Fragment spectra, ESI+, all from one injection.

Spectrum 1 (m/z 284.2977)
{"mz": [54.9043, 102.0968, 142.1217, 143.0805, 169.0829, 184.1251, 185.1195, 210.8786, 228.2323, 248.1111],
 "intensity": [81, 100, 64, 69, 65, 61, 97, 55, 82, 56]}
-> Tentative composition C18H38NO+. A better scan would help confirm this. Much of the strong signal is not assigned to this ion. tR 7.5 min.

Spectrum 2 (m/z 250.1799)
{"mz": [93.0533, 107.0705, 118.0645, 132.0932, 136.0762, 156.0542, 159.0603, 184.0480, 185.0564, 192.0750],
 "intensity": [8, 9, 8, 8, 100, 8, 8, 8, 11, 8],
 "ann": ["", "", "C8H8N+ (C7H16O2 lost)", "", "C8H10NO+ (C7H14O lost)", "", "", "", "", ""]}
-> Tentative composition C15H24NO2+. (p = 0.59). tR 4.7 min.

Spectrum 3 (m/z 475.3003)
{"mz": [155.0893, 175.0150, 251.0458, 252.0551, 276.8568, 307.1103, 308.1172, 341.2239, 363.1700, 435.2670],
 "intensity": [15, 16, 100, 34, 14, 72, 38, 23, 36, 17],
 "ann": ["", "C6H8O4P+", "", "", "", "C16H20O4P+ (C12H24 lost)", "", "", "C20H28O4P+ (C8H16 lost)", "C25H40O4P+ (C3H4 lost)"]}
-> [M+H]+ of C28H43O4P; best candidate, uncertain: bis(2,4-ditert-butylphenyl) hydrogen phosphate, CC(C)(C)c1ccc(OP(=O)(O)Oc2ccc(C(C)(C)C)cc2C(C)(C)C)c(C(C)(C)C)c1. A better scan would help confirm this. (p = 0.60). tR 7.5 min.
Possible structures for C28H43O4P [M+H]+ (probability): bis(2,4-ditert-butylphenyl) hydrogen phosphate, CC(C)(C)c1ccc(OP(=O)(O)Oc2ccc(C(C)(C)C)cc2C(C)(C)C)c(C(C)(C)C)c1 (60%); other (40%)

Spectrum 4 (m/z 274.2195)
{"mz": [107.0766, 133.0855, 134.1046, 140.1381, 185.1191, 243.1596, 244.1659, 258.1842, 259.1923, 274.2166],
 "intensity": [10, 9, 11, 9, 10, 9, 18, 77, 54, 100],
 "ann": ["", "", "", "", "", "", "", "C17H24NO+ (CH4 lost)", "", "C18H28NO+ (precursor)"]}
-> Likely formula C18H27NO ([M+H]+, ion C18H28NO+). A better scan would help confirm this. (p = 0.71). tR 7.0 min.
Possible structures for C18H27NO [M+H]+ (probability): 5,7-ditert-butyl-2-propan-2-yl-1,3-benzoxazole, CC(C)c1nc2cc(C(C)(C)C)cc(C(C)(C)C)c2o1 (20%); CC(C)(C)c1cc(C2=NCCC2)cc(C(C)(C)C)c1O (in silico) (9%); other (71%)

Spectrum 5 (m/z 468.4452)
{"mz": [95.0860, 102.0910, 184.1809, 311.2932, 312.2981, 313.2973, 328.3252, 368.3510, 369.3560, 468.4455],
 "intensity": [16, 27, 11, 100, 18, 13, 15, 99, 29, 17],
 "ann": ["C7H11+", "C5H12NO+", "", "C20H39O2+ (C9H19NO lost)", "", "", "", "C23H46NO2+ (C6H12O lost)", "", ""]}
-> [M+H]+ of C29H57NO3; a weak lead is CCCCCCCCCCCCCCCCCC(=O)OCCN1C(C)(C)CC(O)CC1(C)C or something close to it. Class: Fatty Acyls. A better scan would help confirm this. (p = 0.69). tR 6.4 min.
Possible structures for C29H57NO3 [M+H]+ (probability): CCCCCCCCCCCCCCCCCC(=O)OCCN1C(C)(C)CC(O)CC1(C)C (69%); other (31%)

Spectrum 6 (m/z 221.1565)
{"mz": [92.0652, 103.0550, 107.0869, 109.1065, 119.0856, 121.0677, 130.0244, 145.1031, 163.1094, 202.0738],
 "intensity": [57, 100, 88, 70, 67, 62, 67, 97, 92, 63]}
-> Tentative composition C14H21O2+. A better scan would help confirm this. Much of the strong signal is not assigned to this ion. tR 6.3 min.

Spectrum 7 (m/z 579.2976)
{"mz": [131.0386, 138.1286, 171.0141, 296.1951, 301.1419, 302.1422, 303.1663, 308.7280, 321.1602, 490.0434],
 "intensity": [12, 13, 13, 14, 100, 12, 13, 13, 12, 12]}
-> Tentative composition C32H44NaO8+. A better scan would help confirm this. tR 6.1 min.

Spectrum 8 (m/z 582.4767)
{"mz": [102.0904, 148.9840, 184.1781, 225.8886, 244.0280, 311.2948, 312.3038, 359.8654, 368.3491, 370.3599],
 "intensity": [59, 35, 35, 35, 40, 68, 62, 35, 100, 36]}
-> Tentative composition C34H64NO6+. A better scan would help confirm this. Much of the strong signal is not assigned to this ion. tR 6.8 min.

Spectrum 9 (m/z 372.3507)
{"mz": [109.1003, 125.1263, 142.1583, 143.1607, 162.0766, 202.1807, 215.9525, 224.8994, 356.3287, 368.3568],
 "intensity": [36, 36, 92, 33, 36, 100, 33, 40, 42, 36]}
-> Tentative composition C22H46NO3+. A better scan would help confirm this. Much of the strong signal is not assigned to this ion. tR 5.9 min.

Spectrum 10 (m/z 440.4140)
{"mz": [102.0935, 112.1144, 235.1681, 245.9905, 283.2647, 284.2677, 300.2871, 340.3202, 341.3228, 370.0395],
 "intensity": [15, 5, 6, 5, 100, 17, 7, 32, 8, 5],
 "ann": ["", "", "C15H23O2+", "", "C18H35O2+ (C9H19NO lost)", "", "C18H38NO2+ (C9H16O lost)", "C21H42NO2+ (C6H12O lost)", "", ""]}
-> Likely formula C27H53NO3 ([M+H]+, ion C27H54NO3+). A better scan would help confirm this. (p = 0.82). tR 6.0 min.
Possible structures for C27H53NO3 [M+H]+ (probability): CCCCCCCCCCCCCCCC(=O)OCCN1C(C)(C)CC(O)CC1(C)C (in silico) (16%); other (84%)

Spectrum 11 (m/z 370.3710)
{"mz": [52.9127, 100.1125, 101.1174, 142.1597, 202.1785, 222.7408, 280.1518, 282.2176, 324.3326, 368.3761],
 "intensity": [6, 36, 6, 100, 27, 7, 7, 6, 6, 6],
 "ann": ["", "C6H14N+", "", "C9H20N+", "C11H24NO2+ (C12H24 lost)", "", "", "", "", ""]}
-> Tentative composition C23H48NO2+. A better scan would help confirm this. (p = 0.77). tR 6.0 min.

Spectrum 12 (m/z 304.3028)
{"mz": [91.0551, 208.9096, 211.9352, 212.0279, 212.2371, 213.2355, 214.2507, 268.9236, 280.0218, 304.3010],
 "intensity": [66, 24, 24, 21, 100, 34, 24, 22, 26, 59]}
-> Tentative composition C21H38N+. Much of the strong signal is not assigned to this ion. tR 5.4 min.

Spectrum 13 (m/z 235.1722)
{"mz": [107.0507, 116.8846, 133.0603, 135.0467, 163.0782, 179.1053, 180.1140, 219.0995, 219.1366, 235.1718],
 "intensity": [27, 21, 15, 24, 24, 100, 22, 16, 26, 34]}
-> Tentative composition C15H23O2+. A better scan would help confirm this. Much of the strong signal is not assigned to this ion. tR 5.8 min.

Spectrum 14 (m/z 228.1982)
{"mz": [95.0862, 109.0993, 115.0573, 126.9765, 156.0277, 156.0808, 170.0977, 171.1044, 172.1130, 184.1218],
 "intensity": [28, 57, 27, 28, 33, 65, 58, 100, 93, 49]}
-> Tentative composition C13H26NO2+. A better scan would help confirm this. Much of the strong signal is not assigned to this ion. tR 4.7 min.

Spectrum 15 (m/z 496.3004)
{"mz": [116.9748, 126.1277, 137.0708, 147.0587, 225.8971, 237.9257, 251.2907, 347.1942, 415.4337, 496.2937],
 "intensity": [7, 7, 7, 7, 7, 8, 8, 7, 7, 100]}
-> Tentative composition C28H44NNaO3P+. This ion alone may not settle the call. tR 7.4 min.

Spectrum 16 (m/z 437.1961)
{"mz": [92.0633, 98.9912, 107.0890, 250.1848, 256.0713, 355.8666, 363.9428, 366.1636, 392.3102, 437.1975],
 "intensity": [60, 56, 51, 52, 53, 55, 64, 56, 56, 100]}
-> Tentative composition C24H30NaO6+. This ion alone may not settle the call. Much of the strong signal is not assigned to this ion. tR 5.6 min.

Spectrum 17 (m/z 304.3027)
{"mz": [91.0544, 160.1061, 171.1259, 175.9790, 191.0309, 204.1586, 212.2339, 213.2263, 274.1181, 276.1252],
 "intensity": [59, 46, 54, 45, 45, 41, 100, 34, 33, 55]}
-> Tentative composition C21H38N+. A better scan would help confirm this. Much of the strong signal is not assigned to this ion. tR 7.0 min.

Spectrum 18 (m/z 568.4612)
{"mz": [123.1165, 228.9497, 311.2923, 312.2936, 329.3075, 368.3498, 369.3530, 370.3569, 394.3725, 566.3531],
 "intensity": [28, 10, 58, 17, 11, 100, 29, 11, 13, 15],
 "ann": ["C9H15+", "", "C20H39O2+", "", "", "C23H46NO2+", "", "", "", ""]}
-> Likely formula C33H61NO6 ([M+H]+, ion C33H62NO6+). A better scan would help confirm this. (p = 0.78). tR 6.5 min.
Possible structures for C33H61NO6 [M+H]+ (probability): CCCCCCCCCCCCCCCCCC(=O)OCCN1C(C)(C)CC(OC(=O)CCC(=O)O)CC1(C)C (in silico) (16%); other (84%)

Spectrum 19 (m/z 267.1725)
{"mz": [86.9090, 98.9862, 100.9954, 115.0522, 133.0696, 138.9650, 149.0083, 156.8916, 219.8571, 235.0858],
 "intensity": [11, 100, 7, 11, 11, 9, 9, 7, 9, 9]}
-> The ion is C12H28O4P+. A better scan would help confirm this. Much of the strong signal is not assigned to this ion. tR 5.7 min.

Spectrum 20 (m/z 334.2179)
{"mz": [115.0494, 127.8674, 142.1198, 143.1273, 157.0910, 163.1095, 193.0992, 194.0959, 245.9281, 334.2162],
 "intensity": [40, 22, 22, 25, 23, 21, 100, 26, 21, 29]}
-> [M+H]+ of C23H27NO; best candidate, uncertain: Deptropine, CN1C2CCC1CC(OC1c3ccccc3CCc3ccccc31)C2. Much of the strong signal is not assigned to this ion. tR 4.4 min.

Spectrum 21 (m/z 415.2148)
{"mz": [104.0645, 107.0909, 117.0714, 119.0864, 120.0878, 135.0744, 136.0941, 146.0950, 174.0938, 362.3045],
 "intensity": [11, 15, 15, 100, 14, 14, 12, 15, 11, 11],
 "ann": ["", "", "C9H9+", "C9H11+", "", "", "", "", "", ""]}
-> Tentative composition C24H31O6+. (p = 0.57). tR 5.2 min.

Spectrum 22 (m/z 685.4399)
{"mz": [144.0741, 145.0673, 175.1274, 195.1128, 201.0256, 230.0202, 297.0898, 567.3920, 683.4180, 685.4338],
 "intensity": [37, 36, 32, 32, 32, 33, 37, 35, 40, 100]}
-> Tentative composition C42H63NaO4P+. This ion alone may not settle the call. tR 7.3 min.

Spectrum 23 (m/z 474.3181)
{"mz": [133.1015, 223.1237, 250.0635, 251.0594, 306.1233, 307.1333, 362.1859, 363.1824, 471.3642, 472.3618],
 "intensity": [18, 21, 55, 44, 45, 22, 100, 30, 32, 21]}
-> Tentative composition C28H45NO3P+. A better scan would help confirm this. tR 7.4 min.

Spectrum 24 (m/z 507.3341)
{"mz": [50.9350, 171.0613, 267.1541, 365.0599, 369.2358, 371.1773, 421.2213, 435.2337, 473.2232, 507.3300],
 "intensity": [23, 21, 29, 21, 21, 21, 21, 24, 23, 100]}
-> Tentative composition C29H47O7+. A better scan would help confirm this. Much of the strong signal is not assigned to this ion. tR 6.2 min.

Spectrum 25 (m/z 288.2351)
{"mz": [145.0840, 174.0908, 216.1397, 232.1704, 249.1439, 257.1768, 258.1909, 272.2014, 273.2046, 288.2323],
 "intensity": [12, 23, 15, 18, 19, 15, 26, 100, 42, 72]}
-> Tentative composition C19H30NO+. A better scan would help confirm this. tR 7.3 min.

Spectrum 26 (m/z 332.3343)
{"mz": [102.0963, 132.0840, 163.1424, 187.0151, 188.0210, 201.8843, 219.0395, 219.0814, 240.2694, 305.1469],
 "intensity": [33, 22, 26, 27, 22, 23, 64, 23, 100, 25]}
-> [M]+ of C23H42N; a weak lead is Benzyl-dimethyl-tetradecylammonium, CCCCCCCCCCCCCC[N+](C)(C)Cc1ccccc1 or something close to it. Much of the strong signal is not assigned to this ion. tR 5.9 min.

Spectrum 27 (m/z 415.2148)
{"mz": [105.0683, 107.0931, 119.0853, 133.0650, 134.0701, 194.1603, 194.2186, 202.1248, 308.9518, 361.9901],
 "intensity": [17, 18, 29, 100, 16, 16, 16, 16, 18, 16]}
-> Tentative composition C24H31O6+. A better scan would help confirm this. Much of the strong signal is not assigned to this ion. tR 5.6 min.

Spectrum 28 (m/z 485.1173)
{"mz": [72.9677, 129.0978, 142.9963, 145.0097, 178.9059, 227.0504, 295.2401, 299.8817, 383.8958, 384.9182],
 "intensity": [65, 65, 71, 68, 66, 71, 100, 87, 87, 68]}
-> Tentative composition C23H21F3N2NaO3S+. This ion alone may not settle the call. Much of the strong signal is not assigned to this ion. tR 6.7 min.

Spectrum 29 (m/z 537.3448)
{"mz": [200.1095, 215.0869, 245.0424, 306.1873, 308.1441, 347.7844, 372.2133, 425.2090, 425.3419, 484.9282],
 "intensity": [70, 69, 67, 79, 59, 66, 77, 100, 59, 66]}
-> Tentative composition C28H50NaO8+. A better scan would help confirm this. tR 5.9 min.

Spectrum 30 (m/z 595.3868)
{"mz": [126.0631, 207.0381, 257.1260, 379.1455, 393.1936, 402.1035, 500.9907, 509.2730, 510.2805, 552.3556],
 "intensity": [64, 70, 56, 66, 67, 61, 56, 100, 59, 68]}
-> Tentative composition C33H55O9+. A better scan would help confirm this. tR 6.2 min.

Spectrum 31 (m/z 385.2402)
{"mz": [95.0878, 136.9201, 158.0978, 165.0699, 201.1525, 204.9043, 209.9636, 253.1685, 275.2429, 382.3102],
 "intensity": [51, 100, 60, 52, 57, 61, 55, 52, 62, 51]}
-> Tentative composition C24H33O4+. A better scan would help confirm this. Much of the strong signal is not assigned to this ion. tR 5.6 min.

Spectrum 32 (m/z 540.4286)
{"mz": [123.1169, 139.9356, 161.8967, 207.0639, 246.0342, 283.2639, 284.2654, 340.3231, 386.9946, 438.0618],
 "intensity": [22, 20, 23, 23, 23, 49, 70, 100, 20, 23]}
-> Tentative composition C31H58NO6+. A better scan would help confirm this. Much of the strong signal is not assigned to this ion. tR 6.1 min.

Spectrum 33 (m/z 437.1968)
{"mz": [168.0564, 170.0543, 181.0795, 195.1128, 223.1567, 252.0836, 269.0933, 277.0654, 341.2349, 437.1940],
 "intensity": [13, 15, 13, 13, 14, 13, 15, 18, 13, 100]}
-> Tentative composition C24H30NaO6+. This ion alone may not settle the call. tR 5.2 min.

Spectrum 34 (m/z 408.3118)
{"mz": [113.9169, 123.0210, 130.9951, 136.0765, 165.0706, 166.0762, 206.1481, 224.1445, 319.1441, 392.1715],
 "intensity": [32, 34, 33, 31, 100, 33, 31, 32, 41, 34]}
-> Tentative composition C24H42NO4+. tR 7.4 min.

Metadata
MS platform: maXis
Sample: dose: 10 µM; run type: standard; extract: methanol
Project: NIH Pharmacologically Active Library
MassIVE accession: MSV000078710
